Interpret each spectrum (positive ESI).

{"Title": "S1", "Precursor": 295.1026, "mz": [57.034, 69.034, 73.029, 85.029, 87.045, 97.029, 115.039, 133.050, 145.050, 150.078], "intensity": [11, 35, 10, 32, 13, 25, 21, 25, 12, 100], "assignment": ["C3H5O+", "C4H5O+", "C3H5O2+", "C4H5O2+", "C4H7O2+", "C5H5O2+", "C5H7O3+", "C5H9O4+", "C6H9O4+", ""]}
Annotation: Composition C11H19O9+; not identified further. Collision energy 27.5.

{"Title": "S2", "Precursor": 289.2528, "mz": [69.071, 79.055, 81.071, 95.086, 97.065, 127.039, 193.050, 203.034, 245.081, 289.253], "intensity": [28, 18, 21, 17, 100, 16, 16, 49, 44, 29], "assignment": ["C5H9+", "C6H7+", "C6H9+", "C7H11+", "C6H9O+", "", "", "", "", "C20H33O+ (precursor)"]}
Annotation: Likely formula C20H32O ([M+H]+, ion C20H33O+). Collision energy 27.5.

{"Title": "S3", "Precursor": 289.2528, "mz": [69.071, 79.055, 81.071, 95.086, 97.065, 127.039, 193.050, 203.034, 245.081, 289.253], "intensity": [28, 18, 21, 17, 100, 16, 16, 49, 44, 29], "assignment": ["C5H9+", "C6H7+", "C6H9+", "C7H11+", "C6H9O+", "", "", "", "", "C20H33O+ (precursor)"]}
Annotation: Likely formula C20H32O ([M+H]+, ion C20H33O+). Collision energy 27.5.

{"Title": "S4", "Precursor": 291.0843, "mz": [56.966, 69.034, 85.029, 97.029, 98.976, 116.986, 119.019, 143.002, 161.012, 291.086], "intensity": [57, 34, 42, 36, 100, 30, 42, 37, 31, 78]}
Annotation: Low-mass fragments fit 97.029 C5H5O2+, 85.029 C4H5O2+. Collision energy 27.5.

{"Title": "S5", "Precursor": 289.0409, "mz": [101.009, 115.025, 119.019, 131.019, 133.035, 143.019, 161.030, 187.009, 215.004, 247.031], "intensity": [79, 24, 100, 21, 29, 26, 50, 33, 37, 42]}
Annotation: Losses from the precursor: C2H2O to 247.031. Collision energy 27.5.

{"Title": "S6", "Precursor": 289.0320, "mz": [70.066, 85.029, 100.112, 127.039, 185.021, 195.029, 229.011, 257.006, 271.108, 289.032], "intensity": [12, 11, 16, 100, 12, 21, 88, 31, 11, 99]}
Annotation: Losses from the precursor: CH4O to 257.006, C2H4O2 to 229.011. Low-mass fragments fit 127.039 C6H7O3+, 85.029 C4H5O2+. Collision energy 27.5.

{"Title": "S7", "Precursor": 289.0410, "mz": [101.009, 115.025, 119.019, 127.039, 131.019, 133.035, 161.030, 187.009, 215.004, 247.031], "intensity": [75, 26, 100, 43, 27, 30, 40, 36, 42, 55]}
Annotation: Losses from the precursor: C2H2O to 247.031. Collision energy 27.5.

{"Title": "S8", "Precursor": 285.1696, "mz": [57.034, 67.055, 81.034, 81.071, 85.029, 91.055, 105.070, 193.123, 211.133, 285.169], "intensity": [46, 39, 86, 60, 81, 41, 42, 97, 75, 100], "assignment": ["C3H5O+", "C5H7+", "C5H5O+", "C6H9+", "C4H5O2+", "C7H7+", "C8H9+", "C12H17O2+ (C3H8O3 lost)", "C12H19O3+ (C3H6O2 lost)", "C15H25O5+ (precursor)"]}
Annotation: Likely formula C15H24O5 ([M+H]+, ion C15H25O5+). Likely class: Fatty Acyls. Collision energy 27.5.
Chance of each structure for C15H24O5 [M+H]+: O=C(CCCCCCCc1ccco1)OCC(O)CO (in silico), p=0.11 | CCC=CCC1C(=O)CCC1CC(=O)OCC(O)CO, p=0.10 | something else, p=0.79

{"Title": "S9", "Precursor": 285.1697, "mz": [57.034, 67.055, 81.034, 81.071, 85.029, 91.055, 95.050, 193.123, 211.133, 285.170], "intensity": [47, 37, 66, 49, 71, 40, 34, 86, 68, 100], "assignment": ["C3H5O+", "C5H7+", "C5H5O+", "C6H9+", "C4H5O2+", "C7H7+", "C6H7O+", "C12H17O2+ (C3H8O3 lost)", "C12H19O3+ (C3H6O2 lost)", "C15H25O5+ (precursor)"]}
Annotation: Likely formula C15H24O5 ([M+H]+, ion C15H25O5+). Collision energy 27.5.
Chance of each structure for C15H24O5 [M+H]+: O=C(CCCCCCCc1ccco1)OCC(O)CO (in silico), p=0.11 | CCC=CCC1C(=O)CCC1CC(=O)OCC(O)CO, p=0.10 | something else, p=0.79

{"Title": "S10", "Precursor": 283.1541, "mz": [55.055, 57.034, 79.055, 81.071, 83.050, 93.071, 135.117, 145.101, 163.112, 283.154], "intensity": [41, 40, 40, 34, 30, 51, 29, 37, 66, 100], "assignment": ["C4H7+", "C3H5O+", "C6H7+", "C6H9+", "C5H7O+", "C7H9+", "C10H15+", "C11H13+", "C11H15O+", "C15H23O5+ (precursor)"]}
Annotation: Likely formula C15H22O5 ([M+H]+, ion C15H23O5+). Collision energy 27.5.

{"Title": "S11", "Precursor": 283.1542, "mz": [55.019, 55.055, 57.034, 79.055, 81.071, 93.071, 135.117, 145.101, 163.112, 283.155], "intensity": [32, 48, 44, 43, 36, 56, 32, 43, 65, 100], "assignment": ["C3H3O+", "C4H7+", "C3H5O+", "C6H7+", "C6H9+", "C7H9+", "C10H15+", "C11H13+", "C11H15O+", "C15H23O5+ (precursor)"]}
Annotation: Likely formula C15H22O5 ([M+H]+, ion C15H23O5+). Collision energy 27.5.

{"Title": "S12", "Precursor": 283.1541, "mz": [55.055, 57.034, 79.055, 81.071, 83.050, 93.071, 135.117, 145.101, 163.112, 283.154], "intensity": [44, 43, 43, 42, 30, 59, 29, 33, 60, 100], "assignment": ["C4H7+", "C3H5O+", "C6H7+", "C6H9+", "C5H7O+", "C7H9+", "C10H15+", "C11H13+", "C11H15O+", "C15H23O5+ (precursor)"]}
Annotation: Likely formula C15H22O5 ([M+H]+, ion C15H23O5+). Collision energy 27.5.

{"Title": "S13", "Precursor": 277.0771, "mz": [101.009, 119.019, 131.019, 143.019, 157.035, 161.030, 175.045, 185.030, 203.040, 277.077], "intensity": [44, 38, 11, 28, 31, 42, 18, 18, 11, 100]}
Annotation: Losses from the precursor: C6H10O4 to 131.019. Collision energy 27.5.

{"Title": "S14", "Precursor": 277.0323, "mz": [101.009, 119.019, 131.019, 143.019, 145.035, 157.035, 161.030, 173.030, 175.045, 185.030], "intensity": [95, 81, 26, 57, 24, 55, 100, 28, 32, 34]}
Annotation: No confident match or formula. Collision energy 27.5.

{"Title": "S15", "Precursor": 270.0823, "mz": [59.050, 73.066, 85.029, 87.045, 103.039, 131.034, 161.045, 217.035, 224.128, 235.045], "intensity": [15, 54, 12, 21, 11, 13, 30, 100, 19, 32], "assignment": ["C3H7O+", "C4H9O+", "C4H5O2+", "C4H7O2+", "C4H7O3+", "C5H7O4+", "C6H9O5+", "C8H9O7+ (2 H2O + NH3 lost)", "", "C8H11O8+ (H2O + NH3 lost)"]}
Annotation: Likely formula C8H12O9 ([M+NH4]+, ion C8H16NO9+). Collision energy 27.5.

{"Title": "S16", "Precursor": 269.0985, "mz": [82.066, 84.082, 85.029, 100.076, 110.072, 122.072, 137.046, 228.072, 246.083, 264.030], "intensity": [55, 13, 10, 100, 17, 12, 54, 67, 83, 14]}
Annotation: Low-mass fragments fit 137.046 C5H5N4O+, 110.072 C5H8N3+, 85.029 C4H5O2+. Often a marker: 110.072 (histidine immonium); isomers are possible. Collision energy 27.5.

{"Title": "S17", "Precursor": 268.1047, "mz": [84.082, 85.029, 88.040, 107.050, 134.045, 136.062, 177.079, 206.118, 250.144, 268.104], "intensity": [2, 1, 1, 3, 2, 100, 2, 7, 2, 7], "assignment": ["", "", "", "", "", "C5H6N5+ protonated adenine", "", "", "", "C10H14N5O4+ (precursor)"]}
Annotation: Likely Adenosine, Nc1ncnc2c1ncn2C1OC(CO)C(O)C1O (C10H13N5O4, [M+H]+). Collision energy 27.5.
Chance of each structure for C10H13N5O4 [M+H]+: Adenosine, Nc1ncnc2c1ncn2C1OC(CO)C(O)C1O, p=0.80 | something else, p=0.20

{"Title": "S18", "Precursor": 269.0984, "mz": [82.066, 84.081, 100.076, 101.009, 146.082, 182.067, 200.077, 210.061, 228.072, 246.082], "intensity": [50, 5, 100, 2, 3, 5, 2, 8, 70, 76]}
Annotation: Unknown. Collision energy 27.5.

{"Title": "S19", "Precursor": 267.1592, "mz": [57.034, 79.055, 81.034, 81.071, 83.086, 91.055, 95.050, 105.070, 193.123, 267.159], "intensity": [21, 12, 100, 14, 15, 15, 22, 13, 20, 74], "assignment": ["C3H5O+", "C6H7+", "C5H5O+", "C6H9+", "C6H11+", "C7H7+", "C6H7O+", "C8H9+", "C12H17O2+ (C3H6O2 lost)", "C15H23O4+ (precursor)"]}
Annotation: Likely formula C15H22O4 ([M+H]+, ion C15H23O4+). Collision energy 27.5.
Chance of each structure for C15H22O4 [M+H]+: O=C(CCCCCCCc1ccco1)OCC1CO1 (in silico), p=0.14 | something else, p=0.86

{"Title": "S20", "Precursor": 267.1343, "mz": [84.045, 93.071, 103.055, 121.065, 130.050, 138.092, 204.102, 207.029, 250.108, 267.134], "intensity": [25, 5, 4, 100, 15, 34, 4, 3, 17, 16], "assignment": ["C4H6NO+", "C7H9+", "", "C8H9O+ from *CCc1ccc(O)cc1", "C5H8NO3+ from *C(=O)CCC(N)C(=O)O", "C8H12NO+ from *NCCc1ccc(O)cc1", "", "", "C13H16NO4+ (NH3 lost)", "C13H19N2O4+ (precursor)"]}
Annotation: Likely gamma-glutamyltyramine, NC(CCC(=O)NCCc1ccc(O)cc1)C(=O)O (C13H18N2O4, [M+H]+). Likely class: Carboxylic acids and derivatives. Collision energy 27.5.
Chance of each structure for C13H18N2O4 [M+H]+: gamma-glutamyltyramine, NC(CCC(=O)NCCc1ccc(O)cc1)C(=O)O, p=0.71 | NC(=O)CCC(NCCc1ccc(O)cc1)C(=O)O, p=0.03 | something else, p=0.26

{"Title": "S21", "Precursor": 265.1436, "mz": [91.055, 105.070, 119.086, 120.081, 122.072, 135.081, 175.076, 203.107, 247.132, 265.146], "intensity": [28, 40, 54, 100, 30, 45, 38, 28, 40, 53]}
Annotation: Losses from the precursor: C6H10O4 to 119.086. Low-mass fragments fit 135.081 C9H11O+, 122.072 C6H8N3+, 120.081 C8H10N+, 119.086 C9H11+, 105.070 C8H9+, 91.055 C7H7+. Often a marker: 120.081 (phenylalanine immonium), 91.055 (benzyl or tropylium); isomers are possible. Collision energy 27.5.

{"Title": "S22", "Precursor": 263.2371, "mz": [67.055, 79.055, 81.071, 91.055, 93.071, 95.086, 109.102, 123.117, 245.227, 263.237], "intensity": [88, 23, 97, 20, 25, 95, 48, 22, 42, 100], "assignment": ["C5H7+", "C6H7+", "C6H9+", "C7H7+", "C7H9+", "C7H11+", "C8H13+", "C9H15+", "C18H29+ (H2O lost)", "C18H31O+ (precursor)"]}
Annotation: Composition C18H31O+; not identified further. Likely class: Fatty Acyls. Collision energy 27.5.

{"Title": "S23", "Precursor": 263.2372, "mz": [67.055, 79.055, 81.071, 93.070, 95.086, 109.102, 121.102, 123.117, 245.227, 263.237], "intensity": [78, 19, 100, 22, 81, 46, 17, 18, 37, 86], "assignment": ["C5H7+", "C6H7+", "C6H9+", "C7H9+", "C7H11+", "C8H13+", "C9H13+", "C9H15+", "C18H29+ (H2O lost)", "C18H31O+ (precursor)"]}
Annotation: Composition C18H31O+; not identified further. Collision energy 27.5.

{"Title": "S24", "Precursor": 263.2372, "mz": [67.055, 79.055, 81.071, 93.071, 95.086, 109.102, 121.102, 123.117, 245.227, 263.237], "intensity": [82, 18, 100, 23, 88, 40, 17, 21, 33, 76], "assignment": ["C5H7+", "C6H7+", "C6H9+", "C7H9+", "C7H11+", "C8H13+", "C9H13+", "C9H15+", "C18H29+ (H2O lost)", "C18H31O+ (precursor)"]}
Annotation: Composition C18H31O+; not identified further. Likely class: Fatty Acyls. Collision energy 27.5.

{"Title": "S25", "Precursor": 263.2373, "mz": [67.055, 79.055, 81.071, 93.071, 95.086, 109.102, 121.102, 123.117, 245.227, 263.237], "intensity": [84, 21, 100, 21, 90, 41, 20, 25, 43, 89], "assignment": ["C5H7+", "C6H7+", "C6H9+", "C7H9+", "C7H11+", "C8H13+", "C9H13+", "C9H15+", "C18H29+ (H2O lost)", "C18H31O+ (precursor)"]}
Annotation: Composition C18H31O+; not identified further. Likely class: Fatty Acyls. Collision energy 27.5.

{"Title": "S26", "Precursor": 263.2009, "mz": [67.055, 79.055, 81.071, 91.055, 93.071, 95.086, 107.086, 121.102, 135.117, 263.201], "intensity": [24, 76, 29, 30, 100, 30, 70, 71, 39, 78], "assignment": ["C5H7+", "C6H7+", "C6H9+", "C7H7+", "C7H9+", "C7H11+", "C8H11+", "C9H13+", "C10H15+", "C17H27O2+ (precursor)"]}
Annotation: A weak lead: FA 17:3;O, C17H28O3, [M+H-H2O]+. Collision energy 27.5.

{"Title": "S27", "Precursor": 262.2379, "mz": [57.071, 58.066, 70.066, 71.086, 88.076, 102.092, 156.175, 200.201, 244.227, 262.238], "intensity": [6, 1, 15, 4, 22, 13, 1, 48, 3, 100], "assignment": ["C4H9+ from *CCCC", "", "C4H8N+", "C5H11+ from *CCCCC", "C4H10NO+", "C5H12NO+", "", "C12H26NO+ from *CCN(CCO)CCCCCCCC", "C14H30NO2+ (H2O lost)", "C14H32NO3+ (precursor)"]}
Annotation: Likely 2-[2-(2-hydroxyethoxy)ethyl-octylamino]ethanol, CCCCCCCCN(CCO)CCOCCO (C14H31NO3, [M+H]+). Likely class: Organonitrogen compounds. Collision energy 27.5.
Chance of each structure for C14H31NO3 [M+H]+: 2-[2-(2-hydroxyethoxy)ethyl-octylamino]ethanol, CCCCCCCCN(CCO)CCOCCO, p=0.70 | something else, p=0.30

{"Title": "S28", "Precursor": 255.1594, "mz": [57.034, 67.055, 79.055, 81.071, 83.050, 91.055, 93.071, 107.086, 135.117, 255.159], "intensity": [52, 73, 76, 43, 30, 29, 79, 51, 100, 92], "assignment": ["C3H5O+", "C5H7+", "C6H7+", "C6H9+", "C5H7O+", "C7H7+", "C7H9+", "C8H11+", "C10H15+", "C14H23O4+ (precursor)"]}
Annotation: Likely formula C14H22O4 ([M+H]+, ion C14H23O4+). Collision energy 27.5.

{"Title": "S29", "Precursor": 255.1594, "mz": [57.034, 67.055, 79.055, 81.071, 83.050, 91.055, 93.071, 107.086, 135.117, 255.159], "intensity": [52, 73, 76, 43, 30, 29, 79, 51, 100, 92], "assignment": ["C3H5O+", "C5H7+", "C6H7+", "C6H9+", "C5H7O+", "C7H7+", "C7H9+", "C8H11+", "C10H15+", "C14H23O4+ (precursor)"]}
Annotation: Likely formula C14H22O4 ([M+H]+, ion C14H23O4+). Collision energy 27.5.

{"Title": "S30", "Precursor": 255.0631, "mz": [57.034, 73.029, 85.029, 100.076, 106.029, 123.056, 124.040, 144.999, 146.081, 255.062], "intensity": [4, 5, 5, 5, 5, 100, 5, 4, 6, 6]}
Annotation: Low-mass fragments fit 146.081 C6H12NO3+, 123.056 C6H7N2O+, 100.076 C5H10NO+. Collision energy 27.5.

{"Title": "S31", "Precursor": 253.1799, "mz": [67.055, 71.050, 81.071, 95.050, 98.985, 107.086, 109.102, 119.086, 147.117, 235.169], "intensity": [15, 12, 12, 15, 100, 13, 34, 13, 17, 13], "assignment": ["C5H7+", "C4H7O+", "C6H9+", "C6H7O+", "", "C8H11+", "C8H13+", "C9H11+", "C11H15+", "C15H23O2+ (H2O lost)"]}
Annotation: Composition C15H25O3+; not identified further. Collision energy 27.5.

{"Title": "S32", "Precursor": 252.0869, "mz": [87.008, 91.055, 103.055, 118.066, 120.081, 136.062, 146.060, 166.087, 188.071, 206.081], "intensity": [2, 2, 6, 9, 100, 15, 17, 2, 19, 70], "assignment": ["", "", "C8H7+", "C8H8N+", "C8H10N+ phenylalanine immonium", "", "C9H8NO+", "", "C11H10NO2+ (CH2O2 + H2O lost)", "C11H12NO3+ (CH2O2 lost)"]}
Annotation: Likely n-carboxyacetyl-d-phenylalanine, O=C(O)CC(=O)NC(Cc1ccccc1)C(=O)O (C12H13NO5, [M+H]+). Collision energy 27.5.
Chance of each structure for C12H13NO5 [M+H]+: n-carboxyacetyl-d-phenylalanine, O=C(O)CC(=O)NC(Cc1ccccc1)C(=O)O, p=0.75 | something else, p=0.25

{"Title": "S33", "Precursor": 251.1644, "mz": [71.050, 98.985, 107.086, 119.086, 121.102, 137.096, 147.081, 163.112, 233.154, 251.164], "intensity": [40, 100, 22, 27, 26, 37, 48, 41, 49, 69], "assignment": ["C4H7O+", "", "C8H11+", "C9H11+", "C9H13+", "C9H13O+", "C10H11O+", "C11H15O+ (C4H8O2 lost)", "C15H21O2+ (H2O lost)", "C15H23O3+ (precursor)"]}
Annotation: Likely formula C15H22O3 ([M+H]+, ion C15H23O3+). Collision energy 27.5.

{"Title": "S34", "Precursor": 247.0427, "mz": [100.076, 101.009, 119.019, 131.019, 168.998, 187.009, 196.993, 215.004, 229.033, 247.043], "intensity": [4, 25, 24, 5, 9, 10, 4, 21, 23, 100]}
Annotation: Likely formula C7H12O8 ([M+Na]+, ion C7H12NaO8+). Collision energy 27.5.
